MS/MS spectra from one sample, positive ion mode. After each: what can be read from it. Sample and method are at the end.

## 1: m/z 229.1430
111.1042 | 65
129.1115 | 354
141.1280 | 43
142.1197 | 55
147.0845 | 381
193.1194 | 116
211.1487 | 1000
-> Ion formula probably C12H21O4+. This scan alone may not settle the call. Some main peaks are unassigned, so the spectrum may be mixed. tR 332 s.

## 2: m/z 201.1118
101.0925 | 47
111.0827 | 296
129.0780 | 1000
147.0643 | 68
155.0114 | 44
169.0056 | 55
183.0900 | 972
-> Ion formula probably C10H17O4+. This scan alone may not settle the call. Some main peaks are unassigned, so the spectrum may be mixed. tR 333 s.

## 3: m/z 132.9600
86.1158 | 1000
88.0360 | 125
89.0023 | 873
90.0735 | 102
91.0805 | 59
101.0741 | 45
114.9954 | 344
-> Likely inorganic or metal-containing ion. This scan alone may not settle the call. tR 333 s.

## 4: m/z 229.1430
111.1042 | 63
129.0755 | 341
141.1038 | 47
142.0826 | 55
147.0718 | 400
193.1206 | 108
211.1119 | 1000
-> Ion formula C12H21O4+; adduct and structure open. This scan alone may not settle the call. Some main peaks are unassigned, so the spectrum may be mixed. tR 333 s.

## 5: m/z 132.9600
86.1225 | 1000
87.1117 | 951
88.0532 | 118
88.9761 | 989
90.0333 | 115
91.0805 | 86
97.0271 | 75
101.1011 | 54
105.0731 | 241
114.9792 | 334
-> Likely inorganic or metal-containing ion. This scan alone may not settle the call. tR 334 s.

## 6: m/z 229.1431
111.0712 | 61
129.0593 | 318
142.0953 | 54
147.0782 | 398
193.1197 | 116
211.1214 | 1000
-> Ion formula probably C12H21O4+. This scan alone may not settle the call. Some main peaks are unassigned, so the spectrum may be mixed. tR 334 s.

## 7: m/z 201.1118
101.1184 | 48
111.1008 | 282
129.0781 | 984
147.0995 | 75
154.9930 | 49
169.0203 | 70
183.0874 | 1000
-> Ion formula probably C10H17O4+. This scan alone may not settle the call. Some main peaks are unassigned, so the spectrum may be mixed. tR 335 s.

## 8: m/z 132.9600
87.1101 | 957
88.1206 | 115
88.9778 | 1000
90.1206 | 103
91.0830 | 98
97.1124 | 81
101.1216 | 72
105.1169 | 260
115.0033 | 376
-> Likely inorganic or metal-containing ion. This scan alone may not settle the call. tR 335 s.

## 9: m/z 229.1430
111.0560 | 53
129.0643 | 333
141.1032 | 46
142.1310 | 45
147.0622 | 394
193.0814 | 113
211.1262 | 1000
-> Ion formula probably C12H21O4+. This scan alone may not settle the call. Some main peaks are unassigned, so the spectrum may be mixed. tR 336 s.

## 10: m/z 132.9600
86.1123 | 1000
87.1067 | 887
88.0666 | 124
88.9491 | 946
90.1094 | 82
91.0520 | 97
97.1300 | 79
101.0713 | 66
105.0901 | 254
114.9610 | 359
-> Likely inorganic or metal-containing ion. This scan alone may not settle the call. tR 336 s.

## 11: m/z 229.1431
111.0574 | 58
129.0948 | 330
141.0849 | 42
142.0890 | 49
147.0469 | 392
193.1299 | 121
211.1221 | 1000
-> Ion formula probably C12H21O4+. This scan alone may not settle the call. Some main peaks are unassigned, so the spectrum may be mixed. tR 337 s.

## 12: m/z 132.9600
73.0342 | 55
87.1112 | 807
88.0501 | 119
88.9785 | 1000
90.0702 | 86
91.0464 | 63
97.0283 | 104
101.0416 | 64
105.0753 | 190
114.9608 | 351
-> Likely inorganic or metal-containing ion. This scan alone may not settle the call. tR 337 s.

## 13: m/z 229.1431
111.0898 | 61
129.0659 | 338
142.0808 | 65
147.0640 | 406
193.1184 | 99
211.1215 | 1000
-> Ion formula C12H21O4+; adduct and structure open. This scan alone may not settle the call. Some main peaks are unassigned, so the spectrum may be mixed. tR 338 s.

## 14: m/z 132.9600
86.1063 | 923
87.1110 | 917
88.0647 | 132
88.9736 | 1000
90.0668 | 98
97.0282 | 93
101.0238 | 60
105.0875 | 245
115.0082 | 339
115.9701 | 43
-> Likely inorganic or metal-containing ion. This scan alone may not settle the call. tR 338 s.

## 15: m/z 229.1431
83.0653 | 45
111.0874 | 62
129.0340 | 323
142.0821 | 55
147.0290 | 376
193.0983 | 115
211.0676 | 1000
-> Ion formula probably C12H21O4+. This scan alone may not settle the call. Some main peaks are unassigned, so the spectrum may be mixed. tR 339 s.

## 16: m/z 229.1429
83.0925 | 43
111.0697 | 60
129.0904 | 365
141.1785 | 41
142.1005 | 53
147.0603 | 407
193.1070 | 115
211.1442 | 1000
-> Ion formula probably C12H21O4+. This scan alone may not settle the call. Some main peaks are unassigned, so the spectrum may be mixed. tR 340 s.

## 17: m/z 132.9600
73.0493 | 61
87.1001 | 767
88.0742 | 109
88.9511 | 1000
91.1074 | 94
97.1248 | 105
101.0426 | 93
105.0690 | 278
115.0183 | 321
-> Likely inorganic or metal-containing ion. This scan alone may not settle the call. tR 340 s.

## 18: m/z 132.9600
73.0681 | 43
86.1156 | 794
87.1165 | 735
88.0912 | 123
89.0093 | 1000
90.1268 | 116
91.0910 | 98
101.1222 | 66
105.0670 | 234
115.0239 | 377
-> Likely inorganic or metal-containing ion. This scan alone may not settle the call. tR 341 s.

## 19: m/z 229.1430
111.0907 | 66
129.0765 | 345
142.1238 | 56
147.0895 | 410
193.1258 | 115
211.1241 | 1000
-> Ion formula C12H21O4+; adduct and structure open. This scan alone may not settle the call. Some main peaks are unassigned, so the spectrum may be mixed. tR 342 s.

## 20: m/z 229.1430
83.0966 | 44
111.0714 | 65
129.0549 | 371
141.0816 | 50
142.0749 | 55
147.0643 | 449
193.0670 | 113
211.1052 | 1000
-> Ion formula probably C12H21O4+. This scan alone may not settle the call. Some main peaks are unassigned, so the spectrum may be mixed. tR 343 s.

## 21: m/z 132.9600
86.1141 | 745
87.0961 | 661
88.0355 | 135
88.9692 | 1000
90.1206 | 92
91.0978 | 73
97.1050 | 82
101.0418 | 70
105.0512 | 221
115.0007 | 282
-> Likely inorganic or metal-containing ion. This scan alone may not settle the call. tR 344 s.

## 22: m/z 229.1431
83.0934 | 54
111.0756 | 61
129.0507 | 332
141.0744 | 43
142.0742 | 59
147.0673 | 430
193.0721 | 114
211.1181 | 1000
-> Ion formula C12H21O4+; adduct and structure open. This scan alone may not settle the call. Some main peaks are unassigned, so the spectrum may be mixed. tR 344 s.

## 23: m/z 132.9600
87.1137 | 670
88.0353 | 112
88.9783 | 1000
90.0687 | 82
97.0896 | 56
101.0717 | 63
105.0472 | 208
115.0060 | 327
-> Likely inorganic or metal-containing ion. This scan alone may not settle the call. tR 345 s.

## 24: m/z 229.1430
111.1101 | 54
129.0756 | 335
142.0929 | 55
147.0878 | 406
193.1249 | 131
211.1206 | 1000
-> Ion formula C12H21O4+; adduct and structure open. This scan alone may not settle the call. Some main peaks are unassigned, so the spectrum may be mixed. tR 345 s.

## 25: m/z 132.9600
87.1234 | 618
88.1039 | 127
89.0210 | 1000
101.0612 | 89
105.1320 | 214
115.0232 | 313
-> Likely inorganic or metal-containing ion. This scan alone may not settle the call. tR 346 s.

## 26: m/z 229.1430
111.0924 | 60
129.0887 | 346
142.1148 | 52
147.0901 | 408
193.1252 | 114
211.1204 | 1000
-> Ion formula probably C12H21O4+. This scan alone may not settle the call. Some main peaks are unassigned, so the spectrum may be mixed. tR 346 s.

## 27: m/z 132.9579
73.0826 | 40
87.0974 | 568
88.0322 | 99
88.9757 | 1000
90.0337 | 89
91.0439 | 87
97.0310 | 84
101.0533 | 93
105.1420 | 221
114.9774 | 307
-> Likely inorganic or metal-containing ion. This scan alone may not settle the call. tR 347 s.

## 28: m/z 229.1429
83.0951 | 42
111.0839 | 55
129.0753 | 320
142.0982 | 54
147.0826 | 394
193.0830 | 130
211.1329 | 1000 <C12H19O3+ (H2O lost)>
-> Ion formula probably C12H21O4+. This scan alone may not settle the call. tR 347 s.

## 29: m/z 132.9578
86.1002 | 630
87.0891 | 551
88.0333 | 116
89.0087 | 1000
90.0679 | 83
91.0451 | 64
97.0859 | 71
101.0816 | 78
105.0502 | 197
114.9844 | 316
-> Likely inorganic or metal-containing ion. This scan alone may not settle the call. tR 348 s.

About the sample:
Organism: Homo sapiens
Mass spectrometer: LTQ Orbitrap Velos (Thermo Scientific)
Preparation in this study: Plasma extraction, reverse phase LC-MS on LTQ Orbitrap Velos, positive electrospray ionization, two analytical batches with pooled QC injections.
This injection: material: maternal plasma
Dataset: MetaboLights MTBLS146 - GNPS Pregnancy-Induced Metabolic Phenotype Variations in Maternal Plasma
Keywords: Homo sapiens
